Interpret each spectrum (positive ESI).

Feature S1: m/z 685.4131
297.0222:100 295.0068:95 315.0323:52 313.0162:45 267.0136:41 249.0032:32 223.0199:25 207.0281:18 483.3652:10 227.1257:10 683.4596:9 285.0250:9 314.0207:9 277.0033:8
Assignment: Tentative composition C36H61O12+. Estimated probability 0.56. Retention 9.7 min.
Annotated peaks: m/z 207.0281 C10H7O5+ | m/z 267.0136 C11H7O8+ | m/z 295.0068 C12H7O9+ | m/z 297.0222 C12H9O9+ | m/z 315.0323 C12H11O10+ | m/z 483.3652 C28H51O6+

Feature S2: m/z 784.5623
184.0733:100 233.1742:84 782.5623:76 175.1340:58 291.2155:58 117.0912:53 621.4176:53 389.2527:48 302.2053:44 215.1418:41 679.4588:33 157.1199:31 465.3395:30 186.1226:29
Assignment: Small ions: 117.0912 C6H13O2+. Retention 9.7 min.

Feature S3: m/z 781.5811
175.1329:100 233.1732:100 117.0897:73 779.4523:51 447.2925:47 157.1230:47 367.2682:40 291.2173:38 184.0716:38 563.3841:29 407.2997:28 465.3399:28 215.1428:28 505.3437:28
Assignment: Unknown. Retention 9.7 min.

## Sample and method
Species: Homo sapiens
Acquired on: maXis
Study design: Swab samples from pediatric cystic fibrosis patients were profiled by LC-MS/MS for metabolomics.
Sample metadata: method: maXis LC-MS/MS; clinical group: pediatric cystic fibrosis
Dataset: Pediatric CF samples
